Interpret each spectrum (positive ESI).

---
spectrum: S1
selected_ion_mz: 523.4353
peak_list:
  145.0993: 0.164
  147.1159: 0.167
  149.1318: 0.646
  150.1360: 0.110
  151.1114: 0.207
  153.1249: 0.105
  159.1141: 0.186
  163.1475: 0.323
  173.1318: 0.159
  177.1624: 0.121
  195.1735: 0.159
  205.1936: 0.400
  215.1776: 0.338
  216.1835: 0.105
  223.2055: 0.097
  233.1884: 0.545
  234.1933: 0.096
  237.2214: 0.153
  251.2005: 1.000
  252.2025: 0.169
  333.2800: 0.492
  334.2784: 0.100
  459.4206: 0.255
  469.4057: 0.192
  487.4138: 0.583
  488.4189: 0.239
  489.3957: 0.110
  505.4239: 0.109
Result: Losses from the precursor: H2O to 505.4239, 2 H2O to 487.4138. Small ions: 173.1318 C13H17+. Formula: undetermined. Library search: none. It comes off at 363 s.

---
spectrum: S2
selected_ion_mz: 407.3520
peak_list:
  145.0994: 0.039
  147.1158: 0.093
  149.1315: 0.144
  150.1357: 0.021
  151.1104: 0.122
  153.1265: 0.050
  159.1154: 0.022
  161.1307: 0.074
  163.1476: 0.093
  165.1264: 0.078  # C11H17O+
  175.1476: 0.048
  177.1629: 0.031
  191.1781: 0.023
  217.1935: 0.051
  221.1891: 0.020
  233.1887: 0.040
  235.2051: 1.000  # C16H27O+ (C10H20O2 lost)
  236.2085: 0.192
  237.2136: 0.023
  249.2222: 0.026
  263.1994: 0.044  # C17H27O2+ (C9H20O lost)
  277.2150: 0.036
  305.2837: 0.108  # C21H37O+ (C5H10O2 lost)
  306.2863: 0.031
  315.2679: 0.058
  333.2784: 0.464
  334.2825: 0.107
  351.2911: 0.032
Result: Likely formula C26H46O3 ([M+H]+, ion C26H47O3+). It comes off at 360 s.

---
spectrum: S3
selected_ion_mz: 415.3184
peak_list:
  147.1163: 0.013
  149.0941: 0.012  # C8H14NaO+
  149.1308: 0.059
  151.1082: 0.024
  153.1285: 0.021
  156.1362: 0.018
  163.1494: 0.017
  167.1065: 0.012  # C10H15O2+
  167.1465: 0.024
  170.1532: 0.022
  177.1629: 0.020
  179.1069: 0.012  # C11H15O2+
  181.1566: 0.014  # C10H22NaO+
  189.1267: 0.016  # C13H17O+
  212.2012: 0.019
  226.2169: 0.012
  240.2298: 0.012
  249.1812: 0.012  # C14H26NaO2+ (C11H18O lost)
  303.3050: 0.040  # C22H39+ (C3H5NaO3 lost)
  304.3044: 0.014
  321.3160: 0.040  # C22H41O+ (C3H3NaO2 lost)
  338.3430: 0.124
  339.3464: 0.024
  343.2244: 0.017  # C20H32NaO3+ (C5H12 lost)
  373.2702: 0.130  # C22H38NaO3+ (C3H6 lost)
  374.2746: 0.025
  413.3273: 0.020
  415.3180: 1.000  # C25H44NaO3+ precursor
Result: Likely formula C25H44O3 ([M+Na]+, ion C25H44NaO3+). Another ion of the same compound would help confirm this. It comes off at 344 s.

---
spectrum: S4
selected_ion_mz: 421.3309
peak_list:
  145.0986: 0.038
  147.1170: 0.063
  149.0952: 0.032
  149.1342: 0.052
  151.1108: 0.149
  151.1473: 0.031
  159.1165: 0.031
  161.1318: 0.031
  163.1479: 0.033
  165.0893: 0.235
  165.1267: 0.027
  175.1481: 0.047
  177.1272: 0.077  # C12H17O+
  191.1445: 0.028
  193.1212: 0.053  # C12H17O2+
  193.1562: 0.042
  205.1570: 0.039
  219.1749: 0.031
  235.2025: 0.029
  249.1844: 1.000  # C16H25O2+ (C10H20O2 lost)
  250.1871: 0.141
  251.1979: 0.030
  263.1998: 0.103  # C17H27O2+ (C9H18O2 lost)
  319.2652: 0.069
  331.2634: 0.082  # C22H35O2+ (C4H10O2 lost)
  347.2578: 0.139  # C22H35O3+ (C4H10O lost)
  349.2737: 0.122  # C22H37O3+ (C4H8O lost)
  421.3336: 0.042  # C26H45O4+ precursor
Result: Likely formula C26H44O4 ([M+H]+, ion C26H45O4+). It comes off at 346 s.
Chance of each structure for C26H44O4 [M+H]+: Obeticholic acid, CCC1C(O)C2C3CCC(C(C)CCC(=O)O)C3(C)CCC2C2(C)CCC(O)CC12 (14%); CC(C)CCC1=C(O)C(CCC(C)C)(CCC(C)C)C(=O)C(C(=O)CC(C)C)=C1O (4%); not listed (82%)

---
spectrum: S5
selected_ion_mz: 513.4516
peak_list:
  147.1159: 0.287
  149.1319: 0.572
  151.1105: 0.113
  151.1460: 0.177
  153.1262: 0.172
  161.1313: 0.302
  163.1467: 0.343
  165.1250: 0.117
  165.1637: 0.140  # C12H21+
  167.1414: 0.141
  175.1462: 0.353
  177.1630: 1.000
  178.1660: 0.167
  179.1787: 0.141  # C13H23+
  181.1577: 0.165  # C12H21O+
  189.1638: 0.152  # C14H21+
  193.1576: 0.101  # C13H21O+
  195.1741: 0.603  # C13H23O+
  196.1758: 0.105
  205.1945: 0.234  # C15H25+
  213.1831: 0.181
  219.2105: 0.200  # C16H27+
  223.2042: 0.234  # C15H27O+
  237.2214: 0.198  # C16H29O+
  245.2257: 0.724  # C18H29+
  246.2280: 0.211
  263.2356: 0.850  # C18H31O+
  264.2413: 0.151
Result: Ion formula probably C31H61O5+. It comes off at 352 s.

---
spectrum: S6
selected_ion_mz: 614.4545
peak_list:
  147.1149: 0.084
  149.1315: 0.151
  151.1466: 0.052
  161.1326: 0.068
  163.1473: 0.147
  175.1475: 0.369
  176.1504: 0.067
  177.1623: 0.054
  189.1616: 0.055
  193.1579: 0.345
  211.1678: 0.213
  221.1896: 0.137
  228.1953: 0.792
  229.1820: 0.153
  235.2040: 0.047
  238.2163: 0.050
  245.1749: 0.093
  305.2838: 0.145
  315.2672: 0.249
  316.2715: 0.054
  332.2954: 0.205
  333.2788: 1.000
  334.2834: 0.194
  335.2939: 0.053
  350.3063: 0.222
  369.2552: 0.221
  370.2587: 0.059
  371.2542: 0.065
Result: Formula: undetermined. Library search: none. It comes off at 348 s.

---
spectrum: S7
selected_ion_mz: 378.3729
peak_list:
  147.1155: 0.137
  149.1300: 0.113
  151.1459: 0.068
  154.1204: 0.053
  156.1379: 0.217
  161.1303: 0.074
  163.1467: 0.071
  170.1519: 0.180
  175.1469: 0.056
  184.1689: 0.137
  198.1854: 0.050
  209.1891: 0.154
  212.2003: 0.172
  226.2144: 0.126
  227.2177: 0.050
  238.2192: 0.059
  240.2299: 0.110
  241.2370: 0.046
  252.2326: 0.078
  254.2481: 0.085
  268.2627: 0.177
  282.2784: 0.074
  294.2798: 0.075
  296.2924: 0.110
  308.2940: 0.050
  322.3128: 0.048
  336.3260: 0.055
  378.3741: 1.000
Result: Ion formula probably C25H48NO+. A better scan would help confirm this. It comes off at 347 s.

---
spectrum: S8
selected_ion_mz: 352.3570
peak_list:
  149.1326: 0.020
  151.1146: 0.012
  153.1246: 0.009
  156.1369: 0.044
  161.1324: 0.008
  163.1495: 0.009
  165.1287: 0.008
  166.1568: 0.010
  170.1531: 0.035  # C10H20NO+ (C13H26 lost)
  175.1465: 0.008
  177.1628: 0.008
  184.1687: 0.022  # C11H22NO+ (C12H24 lost)
  198.1820: 0.019
  212.1981: 0.014
  221.1892: 0.007
  240.2289: 0.023
  247.2394: 0.008
  254.2485: 0.011  # C16H32NO+ (C7H14 lost)
  284.2961: 0.049
  292.2986: 0.037  # C20H38N+ (C3H8O lost)
  293.3021: 0.013
  305.2817: 0.019
  310.3102: 0.158  # C20H40NO+ (C3H6 lost)
  311.3120: 0.035
  315.2676: 0.008
  333.2800: 0.010
  350.2778: 0.010
  352.3571: 1.000  # C23H46NO+ precursor
Result: Ion formula probably C23H46NO+. It comes off at 363 s.

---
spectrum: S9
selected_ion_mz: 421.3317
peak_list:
  147.1158: 0.015
  149.1310: 0.015
  151.1106: 0.093
  152.1127: 0.011
  163.1469: 0.024
  165.0899: 0.288  # C10H13O2+
  166.0933: 0.035
  167.1038: 0.011
  173.1317: 0.012
  177.1262: 0.075  # C12H17O+
  179.1063: 0.015
  181.1573: 0.011
  191.1414: 0.013
  193.1215: 0.035
  205.1578: 0.023
  221.1890: 0.013
  231.1748: 0.017
  235.2042: 0.014
  249.1844: 1.000  # C16H25O2+ (C10H20O2 lost)
  250.1878: 0.180
  251.1905: 0.019
  263.1997: 0.011
  301.2519: 0.020
  319.2625: 0.089  # C21H35O2+ (C5H10O2 lost)
  320.2651: 0.020
  347.2570: 0.098  # C22H35O3+ (C4H10O lost)
  348.2607: 0.021
Result: Likely formula C26H44O4 ([M+H]+, ion C26H45O4+). It comes off at 344 s.
Chance of each structure for C26H44O4 [M+H]+: Obeticholic acid, CCC1C(O)C2C3CCC(C(C)CCC(=O)O)C3(C)CCC2C2(C)CCC(O)CC12 (14%); CC(C)CCC1=C(O)C(CCC(C)C)(CCC(C)C)C(=O)C(C(=O)CC(C)C)=C1O (4%); not listed (82%)

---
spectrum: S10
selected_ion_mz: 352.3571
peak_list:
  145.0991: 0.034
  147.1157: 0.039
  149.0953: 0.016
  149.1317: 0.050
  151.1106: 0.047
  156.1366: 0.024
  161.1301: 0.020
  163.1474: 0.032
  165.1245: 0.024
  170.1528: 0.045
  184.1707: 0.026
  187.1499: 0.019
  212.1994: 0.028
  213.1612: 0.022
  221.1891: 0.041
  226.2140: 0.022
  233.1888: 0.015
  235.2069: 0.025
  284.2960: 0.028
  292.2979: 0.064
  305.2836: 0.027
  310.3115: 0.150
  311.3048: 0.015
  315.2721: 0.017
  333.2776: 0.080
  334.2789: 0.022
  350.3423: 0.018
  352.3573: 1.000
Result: Ion formula probably C23H46NO+. A better scan would help confirm this. It comes off at 361 s.

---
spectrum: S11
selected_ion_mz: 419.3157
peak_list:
  145.0637: 0.240  # C10H9O+
  145.1000: 0.127
  147.1157: 0.137
  149.0225: 0.116  # C8H5O3+
  149.0965: 0.161  # C10H13O+
  149.1327: 0.109
  151.1103: 0.240
  157.1007: 0.146  # C12H13+
  159.0788: 0.173
  161.1301: 0.137
  165.1256: 0.211
  177.1270: 0.170  # C12H17O+
  179.1423: 0.172  # C12H19O+
  201.1274: 0.418  # C14H17O+
  215.1425: 0.235  # C15H19O+
  261.1856: 0.109  # C17H25O2+ (C9H18O2 lost)
  289.2135: 0.145
  299.2365: 0.114  # C21H31O+ (C5H12O3 lost)
  303.2325: 0.154  # C20H31O2+ (C6H12O2 lost)
  317.2453: 0.163
  319.2596: 0.119
  327.2304: 0.395
  345.2414: 1.000  # C22H33O3+ (C4H10O lost)
  346.2449: 0.296
  347.2576: 0.204  # C22H35O3+ (C4H8O lost)
  363.2580: 0.143
  417.3280: 0.124
  419.3133: 0.111  # C26H43O4+ precursor
Result: Ion formula probably C26H43O4+. It comes off at 356 s.

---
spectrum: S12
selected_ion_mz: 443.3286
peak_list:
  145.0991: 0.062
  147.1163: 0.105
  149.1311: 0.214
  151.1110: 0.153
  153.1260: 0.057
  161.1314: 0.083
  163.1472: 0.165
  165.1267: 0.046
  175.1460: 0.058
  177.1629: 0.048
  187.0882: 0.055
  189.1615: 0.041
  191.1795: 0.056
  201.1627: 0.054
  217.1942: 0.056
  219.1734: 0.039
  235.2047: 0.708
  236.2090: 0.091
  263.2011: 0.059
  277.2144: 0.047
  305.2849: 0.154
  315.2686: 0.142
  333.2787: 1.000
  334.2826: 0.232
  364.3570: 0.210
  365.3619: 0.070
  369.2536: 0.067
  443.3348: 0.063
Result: Formula: undetermined. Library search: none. It comes off at 358 s.

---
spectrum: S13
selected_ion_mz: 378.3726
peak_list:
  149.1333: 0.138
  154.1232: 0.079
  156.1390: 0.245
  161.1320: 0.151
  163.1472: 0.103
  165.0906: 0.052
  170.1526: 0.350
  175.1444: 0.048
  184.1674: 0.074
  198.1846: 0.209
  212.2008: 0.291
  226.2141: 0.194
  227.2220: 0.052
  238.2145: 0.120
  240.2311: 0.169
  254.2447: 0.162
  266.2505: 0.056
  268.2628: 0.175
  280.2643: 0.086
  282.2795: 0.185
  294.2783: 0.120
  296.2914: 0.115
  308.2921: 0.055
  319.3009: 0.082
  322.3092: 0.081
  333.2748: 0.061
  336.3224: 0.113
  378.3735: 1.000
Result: Composition C25H48NO+; not identified further. It comes off at 349 s.

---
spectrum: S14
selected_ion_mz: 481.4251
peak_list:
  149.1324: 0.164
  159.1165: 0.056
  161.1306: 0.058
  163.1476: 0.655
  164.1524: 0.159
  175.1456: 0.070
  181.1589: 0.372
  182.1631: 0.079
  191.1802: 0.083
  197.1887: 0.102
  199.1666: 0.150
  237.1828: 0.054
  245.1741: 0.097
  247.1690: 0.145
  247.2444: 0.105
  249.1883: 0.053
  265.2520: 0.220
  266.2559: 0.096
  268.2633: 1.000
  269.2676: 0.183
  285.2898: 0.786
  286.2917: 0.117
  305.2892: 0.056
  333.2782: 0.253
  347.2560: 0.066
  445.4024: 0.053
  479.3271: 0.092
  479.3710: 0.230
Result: Composition C30H57O4+; not identified further. A better scan would help confirm this. It comes off at 354 s.

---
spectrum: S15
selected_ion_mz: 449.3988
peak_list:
  147.1181: 0.105
  149.1308: 0.258
  151.1130: 0.119
  161.1326: 0.076
  163.1474: 0.173
  165.1280: 0.084  # C11H17O+
  181.1580: 0.095  # C12H21O+
  191.1804: 0.057
  209.1894: 0.064  # C14H25O+
  217.1924: 0.057
  219.1707: 0.051
  221.1891: 0.116  # C15H25O+
  225.0410: 0.060
  233.1924: 0.062
  235.2048: 0.948  # C16H27O+
  236.2088: 0.267
  263.2062: 0.114
  275.1964: 0.064
  287.2751: 0.064
  305.2845: 0.141  # C21H37O+ (C8H16O2 lost)
  315.2692: 0.107
  331.2597: 0.083
  332.2677: 0.061
  333.2785: 1.000
  334.2810: 0.252
  335.2887: 0.073
  351.2859: 0.047
  449.3940: 0.054  # C29H53O3+ precursor
Result: Likely formula C29H52O3 ([M+H]+, ion C29H53O3+). It comes off at 368 s.

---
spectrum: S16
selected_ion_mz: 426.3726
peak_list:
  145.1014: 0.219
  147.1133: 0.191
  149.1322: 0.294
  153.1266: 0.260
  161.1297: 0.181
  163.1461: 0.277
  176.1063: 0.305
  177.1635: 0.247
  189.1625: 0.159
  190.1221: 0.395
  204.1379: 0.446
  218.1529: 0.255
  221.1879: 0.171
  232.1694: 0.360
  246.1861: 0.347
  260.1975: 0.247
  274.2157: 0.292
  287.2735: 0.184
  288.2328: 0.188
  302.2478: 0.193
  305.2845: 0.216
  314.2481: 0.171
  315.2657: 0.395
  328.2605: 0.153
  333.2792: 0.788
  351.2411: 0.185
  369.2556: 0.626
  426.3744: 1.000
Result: Formula: undetermined. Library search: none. It comes off at 366 s.

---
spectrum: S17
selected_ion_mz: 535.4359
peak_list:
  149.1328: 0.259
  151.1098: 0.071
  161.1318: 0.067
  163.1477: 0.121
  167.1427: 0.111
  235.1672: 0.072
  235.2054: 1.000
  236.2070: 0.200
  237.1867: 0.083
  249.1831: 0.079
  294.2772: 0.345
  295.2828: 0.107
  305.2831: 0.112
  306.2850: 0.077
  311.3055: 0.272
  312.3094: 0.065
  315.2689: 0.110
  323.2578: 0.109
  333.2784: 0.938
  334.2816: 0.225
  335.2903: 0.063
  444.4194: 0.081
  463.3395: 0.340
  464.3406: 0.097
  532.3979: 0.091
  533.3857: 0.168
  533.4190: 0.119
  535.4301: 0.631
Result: Small ions: 167.1427 C11H19O+. Formula: undetermined. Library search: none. It comes off at 368 s.

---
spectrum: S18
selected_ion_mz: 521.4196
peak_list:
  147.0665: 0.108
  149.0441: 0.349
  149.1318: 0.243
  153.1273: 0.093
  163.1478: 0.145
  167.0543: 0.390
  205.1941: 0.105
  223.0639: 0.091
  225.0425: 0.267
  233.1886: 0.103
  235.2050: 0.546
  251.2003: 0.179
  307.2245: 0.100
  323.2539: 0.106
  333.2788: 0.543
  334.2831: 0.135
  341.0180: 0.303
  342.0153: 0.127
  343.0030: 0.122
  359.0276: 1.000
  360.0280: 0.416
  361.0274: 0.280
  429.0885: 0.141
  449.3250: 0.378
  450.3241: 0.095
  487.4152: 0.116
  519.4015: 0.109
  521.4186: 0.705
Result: Composition C32H57O5+; not identified further. A better scan would help confirm this. It comes off at 353 s.

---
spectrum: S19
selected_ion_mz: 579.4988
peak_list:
  147.1160: 0.486
  148.1174: 0.096
  149.1322: 0.274
  150.1340: 0.089
  151.1107: 0.240
  151.1469: 0.159  # C11H19+
  153.1260: 0.198
  161.1319: 0.428
  163.1485: 0.322
  165.1262: 0.263  # C11H17O+
  165.1632: 0.132  # C12H21+
  167.1421: 0.177  # C11H19O+
  175.1477: 0.311
  179.1427: 0.307  # C12H19O+
  179.1780: 0.185
  181.1588: 0.192  # C12H21O+
  189.1631: 0.212  # C14H21+
  193.1573: 0.189
  207.1717: 0.161
  221.2263: 0.167  # C16H29+
  235.2043: 0.133  # C16H27O+
  245.2263: 0.912  # C18H29+
  246.2300: 0.250
  263.2364: 1.000  # C18H31O+
  264.2405: 0.209
  333.2774: 0.195
  347.2574: 0.129
  576.4326: 0.097
Result: Tentatively CCCCCCC(O)CC=CCCCCCCCC(=O)OC(CC=CCCCCCCCC(=O)O)CCCCCC or a related isomer (C36H66O5, [M+H]+). It comes off at 372 s.
Chance of each structure for C36H66O5 [M+H]+: CCCCCCC(O)CC=CCCCCCCCC(=O)OC(CC=CCCCCCCCC(=O)O)CCCCCC (10%); CCCCCCC(CC=CCCCCCCCC(=O)O)OC(CC=CCCCCCCCC(=O)O)CCCCCC (7%); CCCCCC=CCC(CCCCCCCCC(=O)O)OC(CC=CCCCCC)CCCCCCCCC(=O)O (5%); 10-[(Z)-10-hydroxyoctadec-12-enoyl]oxyoctadec-12-enoic acid, CCCCCC=CCC(O)CCCCCCCCC(=O)OC(CC=CCCCCC)CCCCCCCCC(=O)O (4%); CCCCCC=CCCC(CCCCCCCC(=O)O)OC(CCC=CCCCCC)CCCCCCCC(=O)O (3%); not listed (71%)

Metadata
Mass spectrometer: maXis
Sample metadata: material: synthetic acyl ester mixture with fatty acid C22:2; run type: standard; method: LC-MS/MS, maXis Q-ToF, positive mode
Title: Synthetic mixtures of acyl esters
